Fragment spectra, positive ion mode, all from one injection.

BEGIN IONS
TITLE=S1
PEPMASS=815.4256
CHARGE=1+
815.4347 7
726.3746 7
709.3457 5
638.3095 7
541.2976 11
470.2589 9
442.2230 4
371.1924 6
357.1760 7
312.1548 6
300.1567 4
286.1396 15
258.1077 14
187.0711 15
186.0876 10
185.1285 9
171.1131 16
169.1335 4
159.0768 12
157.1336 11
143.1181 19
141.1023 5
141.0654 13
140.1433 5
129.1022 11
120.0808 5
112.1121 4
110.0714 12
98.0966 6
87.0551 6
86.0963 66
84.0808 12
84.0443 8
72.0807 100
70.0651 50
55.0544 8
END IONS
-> Best ion formula, uncertain: C34H59N10O13+. Estimated probability 0.69. RT = 3.7 min.
Annotated peaks: 55.0544 = C4H7+; 70.0651 = C4H8N+; 72.0807 = C4H10N+; 84.0443 = C4H6NO+; 84.0808 = C5H10N+; 86.0963 = C5H12N+; 87.0551 = C3H7N2O+; 98.0966 = C6H12N+; 110.0714 = C5H8N3+; 112.1121 = C7H14N+; 120.0808 = C8H10N+; 129.1022 = C6H13N2O+; 140.1433 = C9H18N+; 141.0654 = C6H9N2O2+; 141.1023 = C7H13N2O+; 143.1181 = C7H15N2O+; 157.1336 = C8H17N2O+; 159.0768 = C6H11N2O3+; 169.1335 = C9H17N2O+; 171.1131 = C8H15N2O2+; 185.1285 = C9H17N2O2+; 186.0876 = C7H12N3O3+; 187.0711 = C7H11N2O4+; 258.1077 = C10H16N3O5+; 286.1396 = C12H20N3O5+; 300.1567 = C14H18N7O+; 312.1548 = C14H22N3O5+; 638.3095 = C23H44N9O12+; 709.3457 = C26H49N10O13+; 726.3746 = C31H52N9O11+ loss of C3H7NO2; 815.4347 = C34H59N10O13+ precursor

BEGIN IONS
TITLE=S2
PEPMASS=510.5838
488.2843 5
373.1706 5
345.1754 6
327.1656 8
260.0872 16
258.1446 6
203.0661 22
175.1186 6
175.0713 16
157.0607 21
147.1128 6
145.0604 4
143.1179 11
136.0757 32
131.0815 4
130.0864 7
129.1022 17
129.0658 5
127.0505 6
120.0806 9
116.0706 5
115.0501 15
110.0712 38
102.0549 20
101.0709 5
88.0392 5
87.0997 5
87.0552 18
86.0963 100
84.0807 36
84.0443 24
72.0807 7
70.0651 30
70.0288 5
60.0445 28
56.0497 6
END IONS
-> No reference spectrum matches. Formula: undetermined. Fragments with one fitting formula: 157.0607 C6H9N2O3+, 147.1128 C6H15N2O2+, 143.1179 C7H15N2O+, 136.0757 C8H10NO+, 130.0864 C6H12NO2+, 129.1022 C6H13N2O+, 129.0658 C5H9N2O2+, 127.0505 C5H7N2O2+, 120.0806 C8H10N+, 116.0706 C5H10NO2+, 115.0501 C4H7N2O2+, 110.0712 C5H8N3+, 102.0549 C4H8NO2+, 101.0709 C4H9N2O+, 87.0552 C3H7N2O+, 86.0963 C5H12N+, 84.0807 C5H10N+, 84.0443 C4H6NO+, 72.0807 C4H10N+, 70.0651 C4H8N+, 70.0288 C3H4NO+, 60.0445 C2H6NO+, 56.0497 C3H6N+. Often a marker: 136.0757 (tyrosine immonium), 110.0712 (histidine immonium), 86.0963 (leucine or isoleucine immonium); isomers are possible. RT = 3.5 min

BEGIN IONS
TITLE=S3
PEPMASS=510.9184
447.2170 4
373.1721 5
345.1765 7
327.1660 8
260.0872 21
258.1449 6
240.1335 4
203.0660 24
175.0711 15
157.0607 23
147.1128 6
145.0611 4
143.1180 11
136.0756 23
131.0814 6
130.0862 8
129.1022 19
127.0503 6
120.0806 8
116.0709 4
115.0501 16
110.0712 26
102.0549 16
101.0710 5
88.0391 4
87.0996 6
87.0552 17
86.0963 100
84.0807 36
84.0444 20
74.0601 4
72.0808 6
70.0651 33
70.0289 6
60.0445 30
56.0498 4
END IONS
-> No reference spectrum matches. Formula: undetermined. Fragments with one fitting formula: 157.0607 C6H9N2O3+, 147.1128 C6H15N2O2+, 143.1180 C7H15N2O+, 136.0756 C8H10NO+, 131.0814 C5H11N2O2+, 130.0862 C6H12NO2+, 129.1022 C6H13N2O+, 127.0503 C5H7N2O2+, 120.0806 C8H10N+, 115.0501 C4H7N2O2+, 110.0712 C5H8N3+, 102.0549 C4H8NO2+, 87.0552 C3H7N2O+, 86.0963 C5H12N+, 84.0807 C5H10N+, 84.0444 C4H6NO+, 72.0808 C4H10N+, 70.0651 C4H8N+, 70.0289 C3H4NO+, 60.0445 C2H6NO+. Often a marker: 136.0756 (tyrosine immonium), 110.0712 (histidine immonium), 86.0963 (leucine or isoleucine immonium); isomers are possible. RT = 3.5 min

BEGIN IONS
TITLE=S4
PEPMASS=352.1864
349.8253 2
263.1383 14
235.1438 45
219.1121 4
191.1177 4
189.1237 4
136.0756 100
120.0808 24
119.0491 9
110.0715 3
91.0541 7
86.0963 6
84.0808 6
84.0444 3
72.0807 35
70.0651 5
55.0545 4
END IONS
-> Tentatively Tyr-Ala-Val, CC(NC(=O)C(N)Cc1ccc(O)cc1)C(=O)NC(C(=O)O)C(C)C or a related isomer (C17H25N3O5, [M+H]+). Estimated probability 0.51. RT = 2.7 min.
Annotated peaks: 70.0651 = C4H8N+; 72.0807 = C4H10N+; 84.0808 = C5H10N+; 86.0963 = C5H12N+; 91.0541 = C7H7+; 119.0491 = C8H7O+; 120.0808 = C8H10N+; 136.0756 = C8H10NO+; 189.1237 = C8H17N2O3+; 219.1121 = C12H15N2O2+; 235.1438 = C13H19N2O2+; 263.1383 = C14H19N2O3+ loss of C3H7NO2
Candidates for C17H25N3O5 [M+H]+, with the chance of each: Tyr-Val-Ala, CC(NC(=O)C(NC(=O)C(N)Cc1ccc(O)cc1)C(C)C)C(=O)O: 7%; Tyr-Ala-Val, CC(NC(=O)C(N)Cc1ccc(O)cc1)C(=O)NC(C(=O)O)C(C)C: 6%; something else: 87%

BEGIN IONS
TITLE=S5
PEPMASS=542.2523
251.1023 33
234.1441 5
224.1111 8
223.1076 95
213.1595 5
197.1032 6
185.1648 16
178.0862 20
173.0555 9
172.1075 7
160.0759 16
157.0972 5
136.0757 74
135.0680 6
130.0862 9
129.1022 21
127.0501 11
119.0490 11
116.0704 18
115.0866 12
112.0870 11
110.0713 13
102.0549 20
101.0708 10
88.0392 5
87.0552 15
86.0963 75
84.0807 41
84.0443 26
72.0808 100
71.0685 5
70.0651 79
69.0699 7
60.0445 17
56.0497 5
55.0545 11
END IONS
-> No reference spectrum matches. Ranked ion formulas (unconfirmed): C25H40N3O8S+ 0.12. Fragments with one fitting formula: 173.0555 C6H9N2O4+, 172.1075 C7H14N3O2+, 157.0972 C7H13N2O2+, 136.0757 C8H10NO+, 130.0862 C6H12NO2+, 129.1022 C6H13N2O+, 127.0501 C5H7N2O2+, 116.0704 C5H10NO2+, 115.0866 C5H11N2O+, 112.0870 C5H10N3+, 110.0713 C5H8N3+, 102.0549 C4H8NO2+, 101.0708 C4H9N2O+, 87.0552 C3H7N2O+, 86.0963 C5H12N+, 84.0807 C5H10N+, 84.0443 C4H6NO+, 72.0808 C4H10N+, 70.0651 C4H8N+, 69.0699 C5H9+, 60.0445 C2H6NO+, 56.0497 C3H6N+, 55.0545 C4H7+. Often a marker: 136.0757 (tyrosine immonium), 86.0963 (leucine or isoleucine immonium), 84.0807 (lysine or pipecolate immonium); isomers are possible. RT = 3.0 min

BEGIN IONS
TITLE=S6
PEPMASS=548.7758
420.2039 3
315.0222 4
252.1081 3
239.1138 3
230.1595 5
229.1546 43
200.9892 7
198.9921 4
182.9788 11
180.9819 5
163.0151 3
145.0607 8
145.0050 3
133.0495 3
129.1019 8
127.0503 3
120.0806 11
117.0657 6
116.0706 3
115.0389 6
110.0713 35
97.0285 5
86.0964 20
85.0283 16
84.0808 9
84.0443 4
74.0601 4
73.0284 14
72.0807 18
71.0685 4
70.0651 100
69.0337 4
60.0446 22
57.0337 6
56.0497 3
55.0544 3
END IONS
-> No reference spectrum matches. Formula: undetermined. Fragments with one fitting formula: 145.0607 C5H9N2O3+, 129.1019 C6H13N2O+, 120.0806 C8H10N+, 117.0657 C4H9N2O2+, 115.0389 C5H7O3+, 110.0713 C5H8N3+, 97.0285 C5H5O2+, 86.0964 C5H12N+, 85.0283 C4H5O2+, 84.0808 C5H10N+, 73.0284 C3H5O2+, 72.0807 C4H10N+, 70.0651 C4H8N+, 60.0446 C2H6NO+, 57.0337 C3H5O+. Often a marker: 110.0713 (histidine immonium), 86.0964 (leucine or isoleucine immonium), 70.0651 (proline immonium); isomers are possible. RT = 3.8 min

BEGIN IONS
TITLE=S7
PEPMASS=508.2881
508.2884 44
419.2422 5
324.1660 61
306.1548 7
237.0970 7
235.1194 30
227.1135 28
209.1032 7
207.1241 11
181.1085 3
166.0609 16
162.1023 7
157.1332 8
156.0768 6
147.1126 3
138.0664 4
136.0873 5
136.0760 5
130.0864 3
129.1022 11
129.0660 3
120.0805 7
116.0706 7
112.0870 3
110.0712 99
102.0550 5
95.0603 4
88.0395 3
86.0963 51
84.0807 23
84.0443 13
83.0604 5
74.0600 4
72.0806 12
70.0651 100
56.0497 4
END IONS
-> C23H38N7O6+; most likely C23H37N7O6 as [M+H]+. No structure assigned. Class: Polypeptides. Estimated probability 0.85. RT = 3.3 min.
Annotated peaks: 56.0497 = C3H6N+; 70.0651 = C4H8N+; 72.0806 = C4H10N+; 83.0604 = C4H7N2+; 84.0443 = C4H6NO+; 84.0807 = C5H10N+; 86.0963 = C5H12N+; 102.0550 = C4H8NO2+; 110.0712 = C5H8N3+; 116.0706 = C5H10NO2+; 120.0805 = C8H10N+; 129.1022 = C6H13N2O+; 136.0760 = C8H10NO+; 136.0873 = C7H10N3+; 138.0664 = C6H8N3O+; 156.0768 = C6H10N3O2+; 157.1332 = C8H17N2O+; 162.1023 = C9H12N3+; 166.0609 = C7H8N3O2+; 207.1241 = C10H15N4O+; 209.1032 = C9H13N4O2+; 227.1135 = C9H15N4O3+; 235.1194 = C11H15N4O2+; 306.1548 = C14H20N5O3+; 324.1660 = C14H22N5O4+; 508.2884 = C23H38N7O6+ precursor
Candidates for C23H37N7O6 [M+H]+, with the chance of each: CC(C)CC(NC(=O)C(C)N)C(=O)N1CCCC1C(=O)NC(Cc1c[nH]cn1)C(=O)NC(C)C(=O)O: 30%; CCC(C)C(NC(=O)C(C)N)C(=O)N1CCCC1C(=O)NC(Cc1cnc[nH]1)C(=O)NC(C)C(=O)O (in silico): 7%; something else: 63%

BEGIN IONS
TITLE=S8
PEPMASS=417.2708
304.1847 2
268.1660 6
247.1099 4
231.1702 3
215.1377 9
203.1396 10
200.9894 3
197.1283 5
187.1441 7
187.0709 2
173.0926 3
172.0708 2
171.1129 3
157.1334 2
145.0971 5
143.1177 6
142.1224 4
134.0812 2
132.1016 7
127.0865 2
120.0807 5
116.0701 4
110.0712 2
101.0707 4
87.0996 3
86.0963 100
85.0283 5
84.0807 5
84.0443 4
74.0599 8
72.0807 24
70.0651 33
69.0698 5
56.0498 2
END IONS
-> C19H37N4O6+; most likely C19H36N4O6 as [M+H]+. No structure assigned. Estimated probability 0.87. RT = 3.9 min.
Annotated peaks: 69.0698 = C5H9+; 70.0651 = C4H8N+; 72.0807 = C4H10N+; 74.0599 = C3H8NO+; 84.0807 = C5H10N+; 85.0283 = C4H5O2+; 86.0963 = C5H12N+; 120.0807 = C8H10N+; 132.1016 = C6H14NO2+; 142.1224 = C8H16NO+; 143.1177 = C7H15N2O+; 145.0971 = C6H13N2O2+; 187.1441 = C9H19N2O2+; 197.1283 = C10H17N2O2+; 203.1396 = C9H19N2O3+; 268.1660 = C13H22N3O3+

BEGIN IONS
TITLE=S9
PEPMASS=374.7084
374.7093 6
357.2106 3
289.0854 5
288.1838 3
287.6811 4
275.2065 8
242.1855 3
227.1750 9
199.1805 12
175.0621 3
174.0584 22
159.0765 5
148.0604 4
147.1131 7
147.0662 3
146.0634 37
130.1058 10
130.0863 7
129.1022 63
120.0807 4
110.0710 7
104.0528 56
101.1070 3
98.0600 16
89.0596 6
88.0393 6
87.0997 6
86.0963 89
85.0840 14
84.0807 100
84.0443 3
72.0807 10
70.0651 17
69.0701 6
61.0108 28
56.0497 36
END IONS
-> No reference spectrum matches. Formula: undetermined. Fragments with one fitting formula: 147.1131 C6H15N2O2+, 130.0863 C6H12NO2+, 129.1022 C6H13N2O+, 110.0710 C5H8N3+, 98.0600 C5H8NO+, 89.0596 C4H9O2+, 88.0393 C3H6NO2+, 86.0963 C5H12N+, 84.0807 C5H10N+, 72.0807 C4H10N+, 70.0651 C4H8N+, 69.0701 C5H9+, 56.0497 C3H6N+. Often a marker: 86.0963 (leucine or isoleucine immonium), 84.0807 (lysine or pipecolate immonium), 70.0651 (proline immonium); isomers are possible. RT = 3.6 min

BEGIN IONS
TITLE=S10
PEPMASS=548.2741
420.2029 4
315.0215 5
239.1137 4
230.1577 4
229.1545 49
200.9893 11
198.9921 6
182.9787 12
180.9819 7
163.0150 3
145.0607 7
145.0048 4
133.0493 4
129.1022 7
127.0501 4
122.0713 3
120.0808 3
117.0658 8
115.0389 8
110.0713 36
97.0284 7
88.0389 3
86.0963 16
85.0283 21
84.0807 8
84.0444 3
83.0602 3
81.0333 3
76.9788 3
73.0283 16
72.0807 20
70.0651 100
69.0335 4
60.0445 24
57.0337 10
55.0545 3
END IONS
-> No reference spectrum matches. Formula: undetermined. Fragments with one fitting formula: 145.0607 C5H9N2O3+, 129.1022 C6H13N2O+, 117.0658 C4H9N2O2+, 115.0389 C5H7O3+, 110.0713 C5H8N3+, 97.0284 C5H5O2+, 86.0963 C5H12N+, 85.0283 C4H5O2+, 84.0807 C5H10N+, 73.0283 C3H5O2+, 72.0807 C4H10N+, 70.0651 C4H8N+, 60.0445 C2H6NO+, 57.0337 C3H5O+. Often a marker: 110.0713 (histidine immonium), 86.0963 (leucine or isoleucine immonium), 70.0651 (proline immonium); isomers are possible. RT = 3.8 min

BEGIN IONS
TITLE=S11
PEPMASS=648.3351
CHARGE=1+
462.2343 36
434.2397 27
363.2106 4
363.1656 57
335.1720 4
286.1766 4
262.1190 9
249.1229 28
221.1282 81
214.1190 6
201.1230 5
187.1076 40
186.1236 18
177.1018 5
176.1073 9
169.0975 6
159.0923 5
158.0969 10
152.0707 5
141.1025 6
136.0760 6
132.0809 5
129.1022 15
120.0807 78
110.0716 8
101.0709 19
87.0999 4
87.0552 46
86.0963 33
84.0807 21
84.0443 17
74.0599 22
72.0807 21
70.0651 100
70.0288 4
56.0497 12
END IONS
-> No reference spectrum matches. Formula: undetermined. Fragments with one fitting formula: 169.0975 C8H13N2O2+, 158.0969 C11H12N+, 141.1025 C7H13N2O+, 136.0760 C8H10NO+, 132.0809 C9H10N+, 129.1022 C6H13N2O+, 120.0807 C8H10N+, 101.0709 C4H9N2O+, 87.0552 C3H7N2O+, 86.0963 C5H12N+, 84.0807 C5H10N+, 84.0443 C4H6NO+, 74.0599 C3H8NO+, 72.0807 C4H10N+, 70.0651 C4H8N+, 56.0497 C3H6N+. Often a marker: 120.0807 (phenylalanine immonium), 86.0963 (leucine or isoleucine immonium), 84.0807 (lysine or pipecolate immonium); isomers are possible. RT = 4.0 min

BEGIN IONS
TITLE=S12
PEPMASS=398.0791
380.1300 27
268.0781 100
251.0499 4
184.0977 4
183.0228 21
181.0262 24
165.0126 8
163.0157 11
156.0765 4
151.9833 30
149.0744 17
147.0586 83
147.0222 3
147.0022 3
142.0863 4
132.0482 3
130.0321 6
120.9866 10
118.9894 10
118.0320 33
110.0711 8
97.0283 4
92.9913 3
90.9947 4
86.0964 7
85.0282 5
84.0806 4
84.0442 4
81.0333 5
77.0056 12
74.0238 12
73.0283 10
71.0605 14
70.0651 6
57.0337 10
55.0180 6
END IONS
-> Best ion formula, uncertain: C12H24Cl2NO9+. What was isolated is the M+2 isotope of that ion. RT = 2.4 min

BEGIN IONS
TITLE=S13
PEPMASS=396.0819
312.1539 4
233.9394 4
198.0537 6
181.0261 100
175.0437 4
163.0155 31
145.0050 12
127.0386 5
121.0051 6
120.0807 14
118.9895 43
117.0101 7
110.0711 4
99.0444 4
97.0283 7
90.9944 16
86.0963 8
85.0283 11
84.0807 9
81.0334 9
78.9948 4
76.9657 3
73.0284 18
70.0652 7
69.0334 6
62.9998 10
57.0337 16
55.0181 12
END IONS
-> C12H24Cl2NO9+; most likely C12H20Cl2O9 as [M+NH4]+. No structure assigned. Estimated probability 0.93. RT = 2.4 min.
Annotated peaks: 55.0181 = C3H3O+; 57.0337 = C3H5O+; 62.9998 = C2H4Cl+; 69.0334 = C4H5O+; 73.0284 = C3H5O2+; 81.0334 = C5H5O+; 85.0283 = C4H5O2+; 90.9944 = C3H4ClO+; 97.0283 = C5H5O2+; 99.0444 = C5H7O2+; 117.0101 = C5H6ClO+; 118.9895 = C4H4ClO2+; 121.0051 = C4H6ClO2+; 127.0386 = C6H7O3+; 145.0050 = C6H6ClO2+; 163.0155 = C6H8ClO3+; 181.0261 = C6H10ClO4+
Candidates for C12H20Cl2O9 [M+NH4]+, with the chance of each: OCC1OC(CCl)(OC2OC(CO)C(Cl)C(O)C2O)C(O)C1O: 17%; OCC1OC(OC2(CO)OC(CCl)C(O)C2O)C(O)C(O)C1Cl: 12%; OCC1OC(OC2(CCl)OC(CO)C(O)C2O)C(Cl)C(O)C1O: 9%; OCC1OC(CCl)(OC2OC(CCl)C(O)C(O)C2O)C(O)C1O: 8%; OCC1OC(OC2(CCl)OC(CO)C(O)C2O)C(O)C(Cl)C1O (in silico): 3%; something else: 51%

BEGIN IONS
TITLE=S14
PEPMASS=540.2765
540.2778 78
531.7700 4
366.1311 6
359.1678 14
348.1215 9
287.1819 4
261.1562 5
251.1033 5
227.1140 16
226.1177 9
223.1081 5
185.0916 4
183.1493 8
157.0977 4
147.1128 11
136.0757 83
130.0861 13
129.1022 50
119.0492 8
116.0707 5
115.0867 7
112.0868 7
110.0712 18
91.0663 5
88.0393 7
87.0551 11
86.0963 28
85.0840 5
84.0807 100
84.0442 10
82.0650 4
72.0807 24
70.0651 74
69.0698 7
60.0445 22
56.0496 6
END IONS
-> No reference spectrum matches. Formula: undetermined. Fragments with one fitting formula: 147.1128 C6H15N2O2+, 136.0757 C8H10NO+, 130.0861 C6H12NO2+, 129.1022 C6H13N2O+, 115.0867 C5H11N2O+, 112.0868 C5H10N3+, 110.0712 C5H8N3+, 88.0393 C3H6NO2+, 87.0551 C3H7N2O+, 86.0963 C5H12N+, 84.0807 C5H10N+, 84.0442 C4H6NO+, 72.0807 C4H10N+, 70.0651 C4H8N+, 69.0698 C5H9+, 60.0445 C2H6NO+, 56.0496 C3H6N+. Often a marker: 136.0757 (tyrosine immonium), 110.0712 (histidine immonium), 86.0963 (leucine or isoleucine immonium); isomers are possible. RT = 3.1 min

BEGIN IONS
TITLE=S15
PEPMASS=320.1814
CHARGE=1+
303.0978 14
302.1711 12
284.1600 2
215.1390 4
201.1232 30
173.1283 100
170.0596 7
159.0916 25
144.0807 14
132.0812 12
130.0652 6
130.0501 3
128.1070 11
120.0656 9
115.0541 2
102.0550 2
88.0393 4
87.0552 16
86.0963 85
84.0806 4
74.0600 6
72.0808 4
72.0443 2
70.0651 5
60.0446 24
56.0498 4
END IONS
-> C13H26N3O6+; most likely C13H25N3O6 as [M+H]+. No structure assigned. Estimated probability 0.96. RT = 2.3 min.
Annotated peaks: 60.0446 = C2H6NO+; 70.0651 = C4H8N+; 74.0600 = C3H8NO+; 84.0806 = C5H10N+; 86.0963 = C5H12N+; 87.0552 = C3H7N2O+; 120.0656 = C4H10NO3+; 128.1070 = C7H14NO+; 130.0652 = C9H8N+; 132.0812 = C9H10N+; 144.0807 = C10H10N+; 159.0916 = C10H11N2+; 170.0596 = C11H8NO+; 173.1283 = C8H17N2O2+; 201.1232 = C9H17N2O3+; 215.1390 = C10H19N2O3+; 302.1711 = C13H24N3O5+ loss of H2O
Candidates for C13H25N3O6 [M+H]+, with the chance of each: Ser-Ile-Thr, CCC(C)C(NC(=O)C(N)CO)C(=O)NC(C(=O)O)C(C)O: 30%; Ser-Leu-Thr, CC(C)CC(NC(=O)C(N)CO)C(=O)NC(C(=O)O)C(C)O: 7%; something else: 63%

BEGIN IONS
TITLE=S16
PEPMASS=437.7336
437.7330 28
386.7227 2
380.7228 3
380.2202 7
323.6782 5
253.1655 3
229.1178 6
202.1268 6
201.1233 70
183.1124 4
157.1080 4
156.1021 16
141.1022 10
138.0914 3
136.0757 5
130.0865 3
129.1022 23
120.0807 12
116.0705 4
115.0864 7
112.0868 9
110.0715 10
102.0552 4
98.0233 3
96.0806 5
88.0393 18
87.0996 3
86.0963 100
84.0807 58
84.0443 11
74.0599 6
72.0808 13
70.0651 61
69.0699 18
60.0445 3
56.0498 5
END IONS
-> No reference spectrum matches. Formula: undetermined. Fragments with one fitting formula: 156.1021 C8H14NO2+, 141.1022 C7H13N2O+, 136.0757 C8H10NO+, 129.1022 C6H13N2O+, 120.0807 C8H10N+, 115.0864 C5H11N2O+, 112.0868 C5H10N3+, 110.0715 C5H8N3+, 96.0806 C6H10N+, 88.0393 C3H6NO2+, 86.0963 C5H12N+, 84.0807 C5H10N+, 84.0443 C4H6NO+, 74.0599 C3H8NO+, 72.0808 C4H10N+, 70.0651 C4H8N+, 69.0699 C5H9+. Often a marker: 86.0963 (leucine or isoleucine immonium), 84.0807 (lysine or pipecolate immonium), 70.0651 (proline immonium); isomers are possible. RT = 3.3 min

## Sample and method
Organism or sample type: Mus musculus
Instrument: Q Exactive
Material: cecum
Extract: 70% methanol
Data set: BAAT knockout mouse metabolome
